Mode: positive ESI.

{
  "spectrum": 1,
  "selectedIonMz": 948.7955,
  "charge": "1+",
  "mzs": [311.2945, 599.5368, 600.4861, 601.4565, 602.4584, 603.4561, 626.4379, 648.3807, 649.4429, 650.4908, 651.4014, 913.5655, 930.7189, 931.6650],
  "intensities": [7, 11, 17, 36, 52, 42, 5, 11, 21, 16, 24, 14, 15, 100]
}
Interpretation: Best ion formula, uncertain: C61H106NO6+. This scan alone may not settle the call. Much of the strong signal is not assigned to this ion. tR 1292 s.

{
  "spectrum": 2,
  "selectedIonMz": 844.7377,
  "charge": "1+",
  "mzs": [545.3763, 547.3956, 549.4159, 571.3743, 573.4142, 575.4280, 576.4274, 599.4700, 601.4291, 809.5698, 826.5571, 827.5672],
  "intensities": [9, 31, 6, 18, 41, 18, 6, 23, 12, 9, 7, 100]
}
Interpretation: Best ion formula, uncertain: C53H98NO6+. This scan alone may not settle the call. Much of the strong signal is not assigned to this ion. tR 1296 s.

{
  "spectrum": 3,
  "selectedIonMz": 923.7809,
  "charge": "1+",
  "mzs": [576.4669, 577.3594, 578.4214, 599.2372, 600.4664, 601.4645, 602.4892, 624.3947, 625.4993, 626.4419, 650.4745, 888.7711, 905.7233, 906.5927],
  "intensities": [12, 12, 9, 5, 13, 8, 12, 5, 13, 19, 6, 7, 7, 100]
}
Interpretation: Best ion formula, uncertain: C59H104NO6+. The selected precursor is its M+1 isotope peak. tR 1300 s.

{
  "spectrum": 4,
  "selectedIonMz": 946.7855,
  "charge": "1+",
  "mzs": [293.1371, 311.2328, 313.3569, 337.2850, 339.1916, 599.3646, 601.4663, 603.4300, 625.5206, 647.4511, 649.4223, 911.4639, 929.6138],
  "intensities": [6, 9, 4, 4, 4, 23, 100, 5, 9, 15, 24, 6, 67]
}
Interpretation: Best ion formula, uncertain: C61H104NO6+. tR 1306 s.
Peaks: 625.5206 C41H69O4+; 601.4663 C41H61O3+; 293.1371 C16H21O5+

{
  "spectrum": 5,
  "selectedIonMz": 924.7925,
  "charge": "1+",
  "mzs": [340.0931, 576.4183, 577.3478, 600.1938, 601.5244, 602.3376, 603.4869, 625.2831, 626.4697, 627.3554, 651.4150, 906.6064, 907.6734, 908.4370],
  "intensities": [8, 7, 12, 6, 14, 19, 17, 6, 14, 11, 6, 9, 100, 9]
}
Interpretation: Best ion formula, uncertain: C59H106NO6+. This scan alone may not settle the call. Much of the strong signal is not assigned to this ion. tR 1310 s.

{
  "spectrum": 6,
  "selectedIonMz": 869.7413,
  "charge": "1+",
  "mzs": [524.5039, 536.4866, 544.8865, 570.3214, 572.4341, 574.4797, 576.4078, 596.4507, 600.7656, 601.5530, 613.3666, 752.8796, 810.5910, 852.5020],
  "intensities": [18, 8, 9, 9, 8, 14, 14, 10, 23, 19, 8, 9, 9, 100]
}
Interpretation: Best ion formula, uncertain: C55H98NO6+. The selected precursor is its M+1 isotope peak. tR 1311 s.

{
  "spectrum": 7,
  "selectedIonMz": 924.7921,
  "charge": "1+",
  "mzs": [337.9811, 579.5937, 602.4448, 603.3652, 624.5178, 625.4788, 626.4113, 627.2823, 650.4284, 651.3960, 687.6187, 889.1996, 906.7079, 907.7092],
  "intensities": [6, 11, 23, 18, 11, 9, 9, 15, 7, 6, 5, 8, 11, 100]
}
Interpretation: Best ion formula, uncertain: C59H106NO6+. This scan alone may not settle the call. Much of the strong signal is not assigned to this ion. tR 1313 s.

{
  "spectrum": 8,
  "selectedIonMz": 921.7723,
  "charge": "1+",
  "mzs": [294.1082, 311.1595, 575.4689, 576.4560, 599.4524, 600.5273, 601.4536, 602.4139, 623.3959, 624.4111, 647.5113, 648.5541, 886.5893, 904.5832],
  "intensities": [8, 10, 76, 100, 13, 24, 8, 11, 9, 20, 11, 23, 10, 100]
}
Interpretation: Best ion formula, uncertain: C63H101O4+. tR 1316 s.

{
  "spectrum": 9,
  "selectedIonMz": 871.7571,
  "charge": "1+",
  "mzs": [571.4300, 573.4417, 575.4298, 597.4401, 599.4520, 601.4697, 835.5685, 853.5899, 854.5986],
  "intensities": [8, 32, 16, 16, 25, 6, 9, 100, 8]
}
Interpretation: Best ion formula, uncertain: C55H100NO6+. The selected precursor is its M+1 isotope peak. tR 1320 s.

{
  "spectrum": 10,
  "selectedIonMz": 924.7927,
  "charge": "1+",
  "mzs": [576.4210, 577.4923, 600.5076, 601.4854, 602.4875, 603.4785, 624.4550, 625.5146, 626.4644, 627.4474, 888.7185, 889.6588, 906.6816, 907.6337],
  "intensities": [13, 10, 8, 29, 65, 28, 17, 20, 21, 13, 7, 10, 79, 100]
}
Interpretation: Best ion formula, uncertain: C59H106NO6+. This scan alone may not settle the call. Much of the strong signal is not assigned to this ion. tR 1328 s.

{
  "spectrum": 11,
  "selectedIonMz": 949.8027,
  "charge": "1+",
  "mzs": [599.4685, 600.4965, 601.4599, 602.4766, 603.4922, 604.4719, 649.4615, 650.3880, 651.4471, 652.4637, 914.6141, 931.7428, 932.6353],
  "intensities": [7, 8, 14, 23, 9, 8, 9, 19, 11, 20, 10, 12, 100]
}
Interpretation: Best ion formula, uncertain: C61H106NO6+. The selected precursor is its M+1 isotope peak. tR 1331 s.

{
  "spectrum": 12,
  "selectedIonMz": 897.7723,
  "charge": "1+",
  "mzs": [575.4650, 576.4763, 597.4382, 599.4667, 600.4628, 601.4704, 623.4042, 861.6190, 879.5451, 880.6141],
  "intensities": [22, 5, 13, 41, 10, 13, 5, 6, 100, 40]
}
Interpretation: Best ion formula, uncertain: C57H102NO6+. The selected precursor is its M+1 isotope peak. tR 1336 s.

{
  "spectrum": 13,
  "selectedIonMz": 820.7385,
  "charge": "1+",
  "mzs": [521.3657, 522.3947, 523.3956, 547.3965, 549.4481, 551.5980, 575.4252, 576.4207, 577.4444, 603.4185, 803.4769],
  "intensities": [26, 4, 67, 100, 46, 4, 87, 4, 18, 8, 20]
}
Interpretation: Best ion formula, uncertain: C51H98NO6+. This scan alone may not settle the call. Much of the strong signal is not assigned to this ion. tR 1338 s.

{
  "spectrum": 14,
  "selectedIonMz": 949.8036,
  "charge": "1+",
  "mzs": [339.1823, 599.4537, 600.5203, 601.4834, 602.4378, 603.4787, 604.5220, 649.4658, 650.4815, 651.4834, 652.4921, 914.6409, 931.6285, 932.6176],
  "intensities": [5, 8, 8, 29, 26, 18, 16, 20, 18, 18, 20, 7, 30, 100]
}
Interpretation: Best ion formula, uncertain: C61H106NO6+. The selected precursor is its M+1 isotope peak. Confidence 0.62. tR 1340 s.

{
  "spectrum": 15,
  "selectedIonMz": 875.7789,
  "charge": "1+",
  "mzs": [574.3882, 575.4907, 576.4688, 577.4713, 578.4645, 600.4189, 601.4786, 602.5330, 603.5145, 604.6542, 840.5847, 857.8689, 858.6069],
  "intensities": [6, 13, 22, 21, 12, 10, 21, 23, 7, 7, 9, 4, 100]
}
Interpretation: Best ion formula, uncertain: C54H103N2O6+. Another ion of the same compound would help confirm this. Much of the strong signal is not assigned to this ion. tR 1344 s.

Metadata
Organism: Mus musculus
MS platform: LTQ-FT Thermo Scientific
Genotype: wild type
Method: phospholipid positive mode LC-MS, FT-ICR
Treatment: fasted, normal chow diet
Material: hepatocyte lipid droplets
Title: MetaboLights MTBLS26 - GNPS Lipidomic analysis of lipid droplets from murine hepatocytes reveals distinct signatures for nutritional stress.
